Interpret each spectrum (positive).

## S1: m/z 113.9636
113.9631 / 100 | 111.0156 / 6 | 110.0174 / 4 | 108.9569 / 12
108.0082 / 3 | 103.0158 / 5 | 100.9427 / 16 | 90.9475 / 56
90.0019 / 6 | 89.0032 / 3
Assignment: Reads as inorganic or metal-containing ion. It comes off at 13.5 min.

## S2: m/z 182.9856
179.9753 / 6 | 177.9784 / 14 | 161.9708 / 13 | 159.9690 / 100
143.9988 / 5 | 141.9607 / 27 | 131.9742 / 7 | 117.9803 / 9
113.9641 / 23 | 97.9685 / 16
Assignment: Reads as inorganic or metal-containing ion. It comes off at 13.5 min.

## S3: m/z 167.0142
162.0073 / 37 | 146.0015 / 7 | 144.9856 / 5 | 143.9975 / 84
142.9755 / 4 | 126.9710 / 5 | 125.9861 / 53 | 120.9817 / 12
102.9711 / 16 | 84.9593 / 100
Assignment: Reads as inorganic or metal-containing ion. It comes off at 13.5 min.

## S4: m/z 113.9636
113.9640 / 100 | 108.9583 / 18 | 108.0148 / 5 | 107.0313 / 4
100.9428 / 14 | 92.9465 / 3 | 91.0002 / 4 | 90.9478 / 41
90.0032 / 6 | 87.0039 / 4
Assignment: Reads as inorganic or metal-containing ion. It comes off at 13.5 min.

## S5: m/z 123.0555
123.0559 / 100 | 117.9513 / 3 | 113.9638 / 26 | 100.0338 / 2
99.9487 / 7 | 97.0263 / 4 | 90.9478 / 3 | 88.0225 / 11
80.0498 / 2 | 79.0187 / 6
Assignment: Best ion formula, uncertain: C6H7N2O+. It comes off at 13.5 min.

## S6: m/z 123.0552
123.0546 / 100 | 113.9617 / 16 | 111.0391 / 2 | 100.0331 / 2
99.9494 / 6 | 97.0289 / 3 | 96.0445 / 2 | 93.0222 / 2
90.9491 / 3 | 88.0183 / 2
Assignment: Reads as inorganic or metal-containing ion. It comes off at 13.5 min.

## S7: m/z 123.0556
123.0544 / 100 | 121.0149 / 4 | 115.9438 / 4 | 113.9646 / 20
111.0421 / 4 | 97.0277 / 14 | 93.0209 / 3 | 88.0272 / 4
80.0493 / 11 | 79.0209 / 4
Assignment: Best ion formula, uncertain: C6H7N2O+. A better scan would help confirm this. It comes off at 13.5 min.

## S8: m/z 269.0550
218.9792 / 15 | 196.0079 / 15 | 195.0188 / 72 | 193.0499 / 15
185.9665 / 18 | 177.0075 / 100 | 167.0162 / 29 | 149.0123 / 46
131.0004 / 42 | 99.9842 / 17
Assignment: Reads as metal adduct ion. A better scan would help confirm this. It comes off at 13.5 min.

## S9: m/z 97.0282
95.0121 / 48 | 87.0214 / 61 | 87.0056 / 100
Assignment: Best ion formula, uncertain: C5H5O2+. It comes off at 13.5 min.

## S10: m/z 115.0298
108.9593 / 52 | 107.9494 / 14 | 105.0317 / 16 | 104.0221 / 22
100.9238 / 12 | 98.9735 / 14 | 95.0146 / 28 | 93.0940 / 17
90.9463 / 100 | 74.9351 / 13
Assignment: Reads as inorganic or metal-containing ion. A better scan would help confirm this. It comes off at 13.5 min.

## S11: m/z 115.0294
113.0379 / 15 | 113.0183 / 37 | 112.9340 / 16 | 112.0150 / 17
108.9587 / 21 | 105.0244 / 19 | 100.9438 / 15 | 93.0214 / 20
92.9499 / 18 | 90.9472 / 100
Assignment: Reads as inorganic or metal-containing ion. A better scan would help confirm this. It comes off at 13.6 min.

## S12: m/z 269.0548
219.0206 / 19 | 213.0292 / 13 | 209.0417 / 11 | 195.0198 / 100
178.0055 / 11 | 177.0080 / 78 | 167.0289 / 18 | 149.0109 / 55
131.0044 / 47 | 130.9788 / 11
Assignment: Reads as metal adduct ion. A better scan would help confirm this. It comes off at 13.6 min.

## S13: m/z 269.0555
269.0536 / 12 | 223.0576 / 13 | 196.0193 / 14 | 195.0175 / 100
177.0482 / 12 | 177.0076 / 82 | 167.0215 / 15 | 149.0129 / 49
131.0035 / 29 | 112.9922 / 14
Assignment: Reads as metal adduct ion. A better scan would help confirm this. It comes off at 13.6 min.

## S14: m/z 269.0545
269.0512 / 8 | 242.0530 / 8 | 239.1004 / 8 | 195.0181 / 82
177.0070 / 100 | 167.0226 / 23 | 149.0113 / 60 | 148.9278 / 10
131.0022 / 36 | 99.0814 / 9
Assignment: Reads as metal adduct ion. It comes off at 13.6 min.

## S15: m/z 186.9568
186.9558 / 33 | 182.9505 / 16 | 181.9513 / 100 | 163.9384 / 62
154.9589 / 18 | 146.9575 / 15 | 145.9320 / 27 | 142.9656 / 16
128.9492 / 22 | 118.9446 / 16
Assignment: Reads as inorganic or metal-containing ion. A better scan would help confirm this. It comes off at 13.6 min.

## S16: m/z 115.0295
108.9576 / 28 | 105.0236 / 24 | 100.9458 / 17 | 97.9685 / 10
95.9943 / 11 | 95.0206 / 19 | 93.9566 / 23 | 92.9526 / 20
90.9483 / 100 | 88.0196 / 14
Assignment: Reads as inorganic or metal-containing ion. It comes off at 13.6 min.

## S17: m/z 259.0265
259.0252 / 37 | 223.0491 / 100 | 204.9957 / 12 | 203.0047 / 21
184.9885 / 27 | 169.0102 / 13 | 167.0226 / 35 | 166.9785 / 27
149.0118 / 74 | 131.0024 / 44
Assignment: Reads as metal adduct ion. It comes off at 13.6 min.

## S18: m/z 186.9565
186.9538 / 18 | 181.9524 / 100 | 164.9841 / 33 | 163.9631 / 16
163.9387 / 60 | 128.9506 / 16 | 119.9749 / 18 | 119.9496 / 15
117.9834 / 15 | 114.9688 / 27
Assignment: Reads as inorganic or metal-containing ion. A better scan would help confirm this. It comes off at 13.6 min.

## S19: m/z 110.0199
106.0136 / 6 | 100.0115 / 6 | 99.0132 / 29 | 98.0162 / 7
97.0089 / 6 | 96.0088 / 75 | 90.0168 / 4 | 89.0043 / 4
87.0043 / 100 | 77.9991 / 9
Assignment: Reads as magnesium adduct ion (MgC2H7O2Na+). A better scan would help confirm this. It comes off at 13.6 min.

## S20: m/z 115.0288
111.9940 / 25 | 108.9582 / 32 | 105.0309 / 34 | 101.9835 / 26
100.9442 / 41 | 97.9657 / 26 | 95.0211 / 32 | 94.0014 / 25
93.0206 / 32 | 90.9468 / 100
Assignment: Reads as inorganic or metal-containing ion. A better scan would help confirm this. It comes off at 13.6 min.

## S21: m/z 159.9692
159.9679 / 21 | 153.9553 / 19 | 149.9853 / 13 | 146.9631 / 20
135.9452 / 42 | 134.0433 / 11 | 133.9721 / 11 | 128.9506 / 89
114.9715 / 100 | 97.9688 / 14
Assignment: Reads as inorganic or metal-containing ion. It comes off at 13.6 min.

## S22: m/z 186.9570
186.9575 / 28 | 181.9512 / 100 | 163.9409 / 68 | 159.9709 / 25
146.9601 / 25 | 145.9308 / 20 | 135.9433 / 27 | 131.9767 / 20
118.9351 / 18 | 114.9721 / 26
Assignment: Reads as inorganic or metal-containing ion. A better scan would help confirm this. It comes off at 13.7 min.

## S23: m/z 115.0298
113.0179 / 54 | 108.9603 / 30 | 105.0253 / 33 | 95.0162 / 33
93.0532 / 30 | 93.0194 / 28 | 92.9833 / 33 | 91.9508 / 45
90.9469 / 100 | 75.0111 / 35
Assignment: Reads as inorganic or metal-containing ion. A better scan would help confirm this. It comes off at 13.7 min.

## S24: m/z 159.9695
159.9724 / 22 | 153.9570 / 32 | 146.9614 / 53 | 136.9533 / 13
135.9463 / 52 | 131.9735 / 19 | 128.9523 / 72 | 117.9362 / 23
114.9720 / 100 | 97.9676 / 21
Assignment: Reads as inorganic or metal-containing ion. It comes off at 13.7 min.

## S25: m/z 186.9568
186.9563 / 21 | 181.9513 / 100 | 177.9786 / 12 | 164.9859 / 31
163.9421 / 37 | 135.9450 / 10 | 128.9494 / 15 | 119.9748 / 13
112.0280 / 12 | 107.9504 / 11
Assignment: Reads as inorganic or metal-containing ion. A better scan would help confirm this. It comes off at 13.7 min.

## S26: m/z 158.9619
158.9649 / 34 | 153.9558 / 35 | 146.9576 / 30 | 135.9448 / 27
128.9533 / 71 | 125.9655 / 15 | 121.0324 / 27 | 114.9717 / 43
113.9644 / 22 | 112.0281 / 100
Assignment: Reads as inorganic or metal-containing ion. A better scan would help confirm this. It comes off at 13.7 min.

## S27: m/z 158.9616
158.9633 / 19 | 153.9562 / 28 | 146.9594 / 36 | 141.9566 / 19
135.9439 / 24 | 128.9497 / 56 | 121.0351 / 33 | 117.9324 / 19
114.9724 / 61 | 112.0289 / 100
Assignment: Reads as inorganic or metal-containing ion. A better scan would help confirm this. It comes off at 13.7 min.

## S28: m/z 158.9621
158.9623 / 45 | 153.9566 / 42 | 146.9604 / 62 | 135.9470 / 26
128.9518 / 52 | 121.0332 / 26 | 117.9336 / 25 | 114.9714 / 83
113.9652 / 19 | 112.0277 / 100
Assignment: Reads as inorganic or metal-containing ion. It comes off at 13.7 min.

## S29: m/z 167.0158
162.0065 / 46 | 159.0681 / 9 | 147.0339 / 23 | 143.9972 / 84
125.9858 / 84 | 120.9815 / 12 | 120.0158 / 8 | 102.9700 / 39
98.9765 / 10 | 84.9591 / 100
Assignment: Reads as manganese adduct ion (MnC6H10NO+). It comes off at 13.7 min.

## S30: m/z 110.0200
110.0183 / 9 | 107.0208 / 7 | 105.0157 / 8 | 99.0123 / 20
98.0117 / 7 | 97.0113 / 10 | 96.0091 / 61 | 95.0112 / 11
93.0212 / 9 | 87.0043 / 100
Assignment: Reads as magnesium adduct ion (MgC2H7O2Na+). A better scan would help confirm this. It comes off at 13.7 min.

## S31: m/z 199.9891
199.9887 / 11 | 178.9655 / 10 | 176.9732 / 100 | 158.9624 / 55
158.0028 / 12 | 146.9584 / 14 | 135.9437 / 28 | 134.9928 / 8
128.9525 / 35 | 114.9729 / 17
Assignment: Reads as inorganic or metal-containing ion. A better scan would help confirm this. It comes off at 13.8 min.

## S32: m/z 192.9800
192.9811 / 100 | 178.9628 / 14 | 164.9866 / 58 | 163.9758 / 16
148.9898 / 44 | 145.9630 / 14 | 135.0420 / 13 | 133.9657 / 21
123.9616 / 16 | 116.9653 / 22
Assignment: Best ion formula, uncertain: C5H5O6S+. It comes off at 13.8 min.

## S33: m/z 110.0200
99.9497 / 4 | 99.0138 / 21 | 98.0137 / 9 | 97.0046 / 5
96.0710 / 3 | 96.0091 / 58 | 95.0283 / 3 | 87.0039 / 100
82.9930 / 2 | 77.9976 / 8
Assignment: Reads as magnesium adduct ion (MgC2H7O2Na+). A better scan would help confirm this. It comes off at 13.8 min.

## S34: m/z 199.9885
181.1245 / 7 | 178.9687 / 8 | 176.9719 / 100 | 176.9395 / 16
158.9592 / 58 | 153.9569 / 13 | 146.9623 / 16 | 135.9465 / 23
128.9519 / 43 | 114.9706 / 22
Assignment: Reads as inorganic or metal-containing ion. It comes off at 13.8 min.

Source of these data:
Source: Mus musculus
Instrument: Bruker impact HD (Q-TOF)
Preparation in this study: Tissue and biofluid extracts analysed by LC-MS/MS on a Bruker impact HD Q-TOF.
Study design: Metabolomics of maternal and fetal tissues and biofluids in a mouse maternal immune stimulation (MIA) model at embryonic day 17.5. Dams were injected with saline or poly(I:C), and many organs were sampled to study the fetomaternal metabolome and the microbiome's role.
Time: embryonic day 17.5
Treatment: poly(I:C) (maternal immune stimulation)
Material: maternal liver
Dataset: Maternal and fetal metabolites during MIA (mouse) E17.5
